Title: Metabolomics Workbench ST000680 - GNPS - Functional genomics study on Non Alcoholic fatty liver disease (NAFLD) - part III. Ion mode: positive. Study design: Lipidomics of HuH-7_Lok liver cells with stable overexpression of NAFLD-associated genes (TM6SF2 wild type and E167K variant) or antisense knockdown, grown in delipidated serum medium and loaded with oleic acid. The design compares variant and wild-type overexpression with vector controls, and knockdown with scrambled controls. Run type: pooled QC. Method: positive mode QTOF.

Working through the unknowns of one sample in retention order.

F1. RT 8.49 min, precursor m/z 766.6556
118.1223 25
119.0280 41
339.2900 31 <C21H39O3+>
467.3716 226 <C28H51O5+>
493.3875 184 <C30H53O5+>
577.5223 228 <C37H69O4+>
625.5208 238
631.6245 29
684.5696 43 <C44H76O5+•>
706.5667 22
731.5969 20
749.5153 25
749.6143 35
766.6528 1000 <C46H88NO7+ precursor>
-> Ion formula probably C46H88NO7+. (p = 0.54)

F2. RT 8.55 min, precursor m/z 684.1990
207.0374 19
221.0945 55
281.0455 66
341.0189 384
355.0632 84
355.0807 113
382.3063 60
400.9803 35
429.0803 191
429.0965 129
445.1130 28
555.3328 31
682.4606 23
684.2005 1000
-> Likely siloxane background ion. (p = 0.95)

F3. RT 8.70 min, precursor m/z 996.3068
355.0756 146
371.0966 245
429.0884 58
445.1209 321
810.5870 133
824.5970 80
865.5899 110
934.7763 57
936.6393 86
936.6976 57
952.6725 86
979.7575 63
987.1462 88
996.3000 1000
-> Likely siloxane background ion. A better scan would help confirm this. (p = 0.93)

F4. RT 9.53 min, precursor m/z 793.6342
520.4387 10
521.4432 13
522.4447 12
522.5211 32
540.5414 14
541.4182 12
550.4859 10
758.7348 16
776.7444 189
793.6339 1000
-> The ion is C49H86NaO6+. This ion alone may not settle the call.

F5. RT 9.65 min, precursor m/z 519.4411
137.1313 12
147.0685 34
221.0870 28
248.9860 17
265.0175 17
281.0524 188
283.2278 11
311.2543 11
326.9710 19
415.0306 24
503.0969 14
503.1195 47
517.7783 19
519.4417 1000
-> Likely siloxane background ion. (p = 0.95)

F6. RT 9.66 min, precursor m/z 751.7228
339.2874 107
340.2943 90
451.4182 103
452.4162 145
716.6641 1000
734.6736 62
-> Formula candidates: C48H95O5+ (score 0.09, explains 56%).

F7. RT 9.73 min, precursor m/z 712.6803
313.2723 212 <C19H37O3+>
313.2873 111 <C23H37+>
327.2892 54 <C20H39O3+>
367.3325 341
368.3404 82
369.3466 123
425.3962 71 <C27H53O3+>
439.4074 222
453.4268 142 <C29H57O3+>
495.4386 102
677.6428 1000 <C44H85O4+>
694.6926 75
712.6758 724 <C44H90NO5+ precursor>
-> Ion formula probably C44H90NO5+.

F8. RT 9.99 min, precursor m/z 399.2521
135.1160 100 <C10H15+>
147.1131 87
149.1278 76
197.0803 642 <C10H13O4+>
211.1025 105
219.0960 156
237.1050 111
289.1523 65
349.2177 90 <C24H29O2+>
353.2327 81
367.2175 110
381.2417 407 <C25H33O3+>
381.3575 131
399.2528 1000 <C25H35O4+ precursor>
-> Ion formula probably C25H35O4+. (p = 0.54)

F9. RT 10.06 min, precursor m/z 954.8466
102.1282 146
281.0550 12
343.0138 7
355.0678 18
357.0675 12
371.1052 12
372.1050 14
429.0855 11
447.1180 7
603.5341 72 <C39H71O4+>
655.5233 16
655.5637 11 <C43H75O4+>
681.5381 10
954.8335 1000
-> Ion formula probably C61H112NO6+. Likely class: Glycerolipids. (p = 0.88)

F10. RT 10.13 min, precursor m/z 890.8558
88.1133 871
577.5182 1000 <C37H69O4+>
591.4974 51
603.5316 159
605.5483 192 <C39H73O4+>
873.7529 116
-> Ion formula probably C57H112NO5+. This ion alone may not settle the call. (p = 0.56)

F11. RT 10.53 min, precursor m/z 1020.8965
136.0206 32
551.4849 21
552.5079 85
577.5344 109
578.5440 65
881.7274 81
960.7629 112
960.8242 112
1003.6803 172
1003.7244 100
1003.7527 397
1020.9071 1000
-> Ion formula probably C66H118NO6+.

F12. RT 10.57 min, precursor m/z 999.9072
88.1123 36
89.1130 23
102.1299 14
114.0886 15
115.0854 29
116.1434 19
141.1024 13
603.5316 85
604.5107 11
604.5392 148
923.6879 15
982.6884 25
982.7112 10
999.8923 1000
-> Small ions: 116.1434 C7H18N+, 115.0854 C5H11N2O+, 88.1123 C5H14N+.

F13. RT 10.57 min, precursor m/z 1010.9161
88.1131 45
102.1288 135
577.5299 35 <C41H69O+>
603.4920 13
603.5403 43
604.5270 63 <C38H70NO4+>
604.5562 16 <C43H72O+•>
605.5238 10
876.7776 12
876.8456 12
908.7949 12
909.7640 32
909.7925 19 <C59H105O6+>
1010.9105 1000 <C65H120NO6+ precursor>
-> Ion formula probably C65H120NO6+. A better scan would help confirm this. (p = 0.71)

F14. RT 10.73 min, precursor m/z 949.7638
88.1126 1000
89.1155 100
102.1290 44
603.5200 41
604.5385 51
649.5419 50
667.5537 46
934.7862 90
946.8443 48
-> Ion formula probably C59H106KO6+. This ion alone may not settle the call.

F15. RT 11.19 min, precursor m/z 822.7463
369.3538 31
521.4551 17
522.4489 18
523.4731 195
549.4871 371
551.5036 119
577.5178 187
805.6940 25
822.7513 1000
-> Ion formula probably C51H98NO6+.

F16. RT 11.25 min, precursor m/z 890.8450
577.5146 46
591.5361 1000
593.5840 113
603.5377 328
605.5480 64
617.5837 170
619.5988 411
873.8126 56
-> Ion formula probably C57H110NO5+.

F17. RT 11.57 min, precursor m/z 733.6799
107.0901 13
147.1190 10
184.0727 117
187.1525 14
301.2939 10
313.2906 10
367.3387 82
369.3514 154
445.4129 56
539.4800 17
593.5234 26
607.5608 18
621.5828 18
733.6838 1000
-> Not annotated.

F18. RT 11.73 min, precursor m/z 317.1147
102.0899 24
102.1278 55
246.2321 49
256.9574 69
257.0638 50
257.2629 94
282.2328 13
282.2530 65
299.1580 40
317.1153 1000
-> Ion formula probably C16H22KO4+. This ion alone may not settle the call.

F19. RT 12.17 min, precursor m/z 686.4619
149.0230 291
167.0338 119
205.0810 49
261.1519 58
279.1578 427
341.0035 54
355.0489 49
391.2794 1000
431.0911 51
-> Ion formula probably C40H64NO8+. This ion alone may not settle the call.

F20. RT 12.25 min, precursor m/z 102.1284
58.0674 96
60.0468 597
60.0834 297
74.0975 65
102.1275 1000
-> Likely formula C6H15N ([M+H]+, ion C6H16N+).

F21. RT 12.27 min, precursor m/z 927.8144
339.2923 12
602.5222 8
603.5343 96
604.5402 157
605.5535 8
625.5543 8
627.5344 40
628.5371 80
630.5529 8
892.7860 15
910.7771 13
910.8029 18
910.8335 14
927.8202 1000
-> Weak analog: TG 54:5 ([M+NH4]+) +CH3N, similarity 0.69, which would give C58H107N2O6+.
